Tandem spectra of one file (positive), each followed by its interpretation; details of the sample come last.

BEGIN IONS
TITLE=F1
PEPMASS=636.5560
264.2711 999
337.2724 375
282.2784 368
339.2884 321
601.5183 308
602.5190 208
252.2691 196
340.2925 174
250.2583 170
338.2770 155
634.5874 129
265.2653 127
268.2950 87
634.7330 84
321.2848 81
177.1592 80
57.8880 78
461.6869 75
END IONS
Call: Ion formula probably C39H74NO5+. Eluted at 692 s.

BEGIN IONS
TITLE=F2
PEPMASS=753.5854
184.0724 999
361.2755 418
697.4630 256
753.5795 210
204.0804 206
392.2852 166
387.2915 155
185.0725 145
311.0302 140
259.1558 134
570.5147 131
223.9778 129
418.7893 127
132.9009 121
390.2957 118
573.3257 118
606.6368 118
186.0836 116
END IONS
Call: Unassigned. Eluted at 795 s.

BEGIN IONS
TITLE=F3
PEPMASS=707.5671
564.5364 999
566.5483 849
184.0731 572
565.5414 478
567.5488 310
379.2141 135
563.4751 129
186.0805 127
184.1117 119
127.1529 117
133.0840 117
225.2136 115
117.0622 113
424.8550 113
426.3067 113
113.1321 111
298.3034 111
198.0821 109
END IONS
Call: Losses from the precursor: C2H8NO4P to 566.5483. By mass alone: 113.1321 C8H17+. Eluted at 517 s.

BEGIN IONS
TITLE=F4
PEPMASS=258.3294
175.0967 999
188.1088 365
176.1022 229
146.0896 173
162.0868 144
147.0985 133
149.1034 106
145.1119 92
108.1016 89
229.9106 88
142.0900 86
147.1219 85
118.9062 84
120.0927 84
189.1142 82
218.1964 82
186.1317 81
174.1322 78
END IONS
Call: Unassigned. Eluted at 712 s.

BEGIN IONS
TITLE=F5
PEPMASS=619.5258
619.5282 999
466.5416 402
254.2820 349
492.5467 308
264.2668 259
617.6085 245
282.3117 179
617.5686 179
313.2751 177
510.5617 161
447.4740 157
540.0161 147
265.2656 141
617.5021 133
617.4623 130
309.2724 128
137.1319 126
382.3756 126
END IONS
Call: By mass alone: 137.1319 C10H17+. Eluted at 695 s.

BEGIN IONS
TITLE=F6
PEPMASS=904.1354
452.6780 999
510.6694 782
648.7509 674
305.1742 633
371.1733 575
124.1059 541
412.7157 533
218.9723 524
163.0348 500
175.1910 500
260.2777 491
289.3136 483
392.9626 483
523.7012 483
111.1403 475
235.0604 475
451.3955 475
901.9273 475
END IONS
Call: Ion formula probably C26H42N7NaO19P3S+. Some main peaks are unassigned, so the spectrum may be mixed. Eluted at 712 s.

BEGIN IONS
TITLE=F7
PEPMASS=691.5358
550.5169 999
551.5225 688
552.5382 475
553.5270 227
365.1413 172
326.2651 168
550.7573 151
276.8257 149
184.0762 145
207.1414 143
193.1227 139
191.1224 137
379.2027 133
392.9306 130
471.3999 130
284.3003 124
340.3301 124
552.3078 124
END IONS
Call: Losses from the precursor: C2H8NO4P to 550.5169. Eluted at 413 s.

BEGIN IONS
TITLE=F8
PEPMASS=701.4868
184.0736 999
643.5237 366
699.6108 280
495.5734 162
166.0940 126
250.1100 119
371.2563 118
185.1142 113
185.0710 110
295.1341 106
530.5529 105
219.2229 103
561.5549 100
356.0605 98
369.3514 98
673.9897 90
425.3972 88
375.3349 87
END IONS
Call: Ion formula probably C37H70N2O8P+. Eluted at 758 s.

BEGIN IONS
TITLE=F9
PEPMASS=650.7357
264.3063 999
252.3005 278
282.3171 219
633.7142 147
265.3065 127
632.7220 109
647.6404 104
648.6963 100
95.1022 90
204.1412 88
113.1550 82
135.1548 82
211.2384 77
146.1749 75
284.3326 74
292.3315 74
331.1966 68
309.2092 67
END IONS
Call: Losses from the precursor: H2O to 632.7220. Eluted at 681 s.

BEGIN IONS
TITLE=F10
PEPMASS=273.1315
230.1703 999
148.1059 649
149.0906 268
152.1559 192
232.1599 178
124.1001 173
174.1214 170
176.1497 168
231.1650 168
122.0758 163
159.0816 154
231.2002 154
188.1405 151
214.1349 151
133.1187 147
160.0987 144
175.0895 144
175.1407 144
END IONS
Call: No annotation. Eluted at 783 s.

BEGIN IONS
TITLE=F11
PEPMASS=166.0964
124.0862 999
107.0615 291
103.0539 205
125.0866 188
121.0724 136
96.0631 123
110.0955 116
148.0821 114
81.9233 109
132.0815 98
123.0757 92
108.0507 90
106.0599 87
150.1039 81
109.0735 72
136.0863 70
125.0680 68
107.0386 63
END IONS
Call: The ion is C8H12N3O+. This scan alone may not settle the call. Eluted at 705 s.

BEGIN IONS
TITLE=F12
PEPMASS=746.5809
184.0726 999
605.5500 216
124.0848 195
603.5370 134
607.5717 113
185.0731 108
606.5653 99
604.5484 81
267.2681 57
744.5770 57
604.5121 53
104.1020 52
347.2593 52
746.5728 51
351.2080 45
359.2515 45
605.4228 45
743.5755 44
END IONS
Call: A weak lead: SM 35:3;O3, C40H77N2O7P, [M+NH4]+. (p = 0.57). Eluted at 538 s.

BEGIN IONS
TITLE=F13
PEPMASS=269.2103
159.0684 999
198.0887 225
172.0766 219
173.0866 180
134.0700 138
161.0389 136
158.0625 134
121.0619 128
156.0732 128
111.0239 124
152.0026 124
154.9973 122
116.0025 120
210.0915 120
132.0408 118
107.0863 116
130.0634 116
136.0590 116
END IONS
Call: By mass alone: 107.0863 C8H11+. Eluted at 302 s.

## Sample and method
Organism listed for the study: Pseudomonas aeruginosa group
Instrument: maXis
Study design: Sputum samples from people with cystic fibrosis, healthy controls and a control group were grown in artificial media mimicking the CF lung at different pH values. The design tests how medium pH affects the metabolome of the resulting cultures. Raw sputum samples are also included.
This injection: health: cystic fibrosis; material: sputum culture in artificial CF medium; setting: pH 8
Study: WinCF pH Experiments
